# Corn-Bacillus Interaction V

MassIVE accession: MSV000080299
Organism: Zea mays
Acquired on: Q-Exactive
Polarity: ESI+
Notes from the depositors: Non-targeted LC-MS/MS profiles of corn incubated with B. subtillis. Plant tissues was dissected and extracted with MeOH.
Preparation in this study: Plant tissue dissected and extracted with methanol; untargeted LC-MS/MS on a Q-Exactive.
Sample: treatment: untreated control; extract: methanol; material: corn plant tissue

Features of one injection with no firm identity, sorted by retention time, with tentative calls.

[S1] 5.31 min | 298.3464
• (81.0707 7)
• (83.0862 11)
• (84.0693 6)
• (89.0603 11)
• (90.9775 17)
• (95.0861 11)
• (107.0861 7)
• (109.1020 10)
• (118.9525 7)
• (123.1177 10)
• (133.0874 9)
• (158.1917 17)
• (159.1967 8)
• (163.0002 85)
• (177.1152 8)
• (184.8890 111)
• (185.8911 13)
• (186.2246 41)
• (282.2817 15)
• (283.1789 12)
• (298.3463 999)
Ion formula probably C20H44N+. The call may need more than this one scan.

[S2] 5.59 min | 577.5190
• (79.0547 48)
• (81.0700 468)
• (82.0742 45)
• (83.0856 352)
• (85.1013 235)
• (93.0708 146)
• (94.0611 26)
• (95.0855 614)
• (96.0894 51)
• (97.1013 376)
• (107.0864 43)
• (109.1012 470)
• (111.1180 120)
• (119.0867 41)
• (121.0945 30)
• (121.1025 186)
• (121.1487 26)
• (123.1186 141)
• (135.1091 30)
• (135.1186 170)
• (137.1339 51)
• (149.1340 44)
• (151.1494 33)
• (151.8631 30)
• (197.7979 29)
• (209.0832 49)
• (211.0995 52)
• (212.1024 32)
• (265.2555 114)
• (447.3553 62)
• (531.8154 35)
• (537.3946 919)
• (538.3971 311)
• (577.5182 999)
No confident match or formula.

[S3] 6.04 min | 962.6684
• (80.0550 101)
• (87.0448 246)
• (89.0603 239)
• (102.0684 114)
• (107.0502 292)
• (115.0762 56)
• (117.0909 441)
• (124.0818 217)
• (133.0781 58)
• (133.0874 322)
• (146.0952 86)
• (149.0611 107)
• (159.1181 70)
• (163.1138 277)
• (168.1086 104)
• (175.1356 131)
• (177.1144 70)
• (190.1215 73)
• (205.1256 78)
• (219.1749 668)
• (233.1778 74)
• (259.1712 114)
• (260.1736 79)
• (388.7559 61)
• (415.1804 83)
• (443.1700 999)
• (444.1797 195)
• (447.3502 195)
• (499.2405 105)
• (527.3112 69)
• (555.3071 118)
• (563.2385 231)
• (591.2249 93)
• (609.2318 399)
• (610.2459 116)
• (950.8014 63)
No annotation.

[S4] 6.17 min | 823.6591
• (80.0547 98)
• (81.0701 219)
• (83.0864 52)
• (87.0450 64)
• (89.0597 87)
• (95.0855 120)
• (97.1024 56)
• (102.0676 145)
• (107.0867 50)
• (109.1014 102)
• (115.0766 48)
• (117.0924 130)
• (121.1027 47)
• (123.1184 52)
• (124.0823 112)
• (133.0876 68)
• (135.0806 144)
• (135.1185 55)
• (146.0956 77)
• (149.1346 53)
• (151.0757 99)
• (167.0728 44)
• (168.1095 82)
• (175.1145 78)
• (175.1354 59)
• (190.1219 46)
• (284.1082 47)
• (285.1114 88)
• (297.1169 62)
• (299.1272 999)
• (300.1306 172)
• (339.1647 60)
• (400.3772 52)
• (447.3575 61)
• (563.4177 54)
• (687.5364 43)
Not annotated.

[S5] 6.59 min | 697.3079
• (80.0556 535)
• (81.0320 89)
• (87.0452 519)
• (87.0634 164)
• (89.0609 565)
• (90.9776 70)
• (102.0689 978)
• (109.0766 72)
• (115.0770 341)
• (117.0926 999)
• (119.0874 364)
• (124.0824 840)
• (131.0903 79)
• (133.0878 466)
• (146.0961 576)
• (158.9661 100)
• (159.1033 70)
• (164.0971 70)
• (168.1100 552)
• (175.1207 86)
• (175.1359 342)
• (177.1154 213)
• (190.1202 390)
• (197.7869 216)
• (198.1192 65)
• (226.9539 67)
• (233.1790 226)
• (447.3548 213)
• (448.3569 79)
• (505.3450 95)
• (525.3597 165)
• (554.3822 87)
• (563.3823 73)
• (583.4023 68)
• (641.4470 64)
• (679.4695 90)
Not annotated.

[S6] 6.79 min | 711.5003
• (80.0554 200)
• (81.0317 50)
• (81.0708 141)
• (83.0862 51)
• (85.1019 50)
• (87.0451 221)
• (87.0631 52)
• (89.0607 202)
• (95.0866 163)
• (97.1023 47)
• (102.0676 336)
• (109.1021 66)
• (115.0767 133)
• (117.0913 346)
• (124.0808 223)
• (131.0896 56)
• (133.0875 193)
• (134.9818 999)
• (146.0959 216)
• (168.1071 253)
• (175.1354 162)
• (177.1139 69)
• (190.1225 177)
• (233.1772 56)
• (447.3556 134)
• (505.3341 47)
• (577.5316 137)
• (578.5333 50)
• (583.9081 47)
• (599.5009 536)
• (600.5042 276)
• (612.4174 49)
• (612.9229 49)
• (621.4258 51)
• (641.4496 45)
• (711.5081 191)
Ion formula probably C40H72O8P+. A better scan would help confirm this.
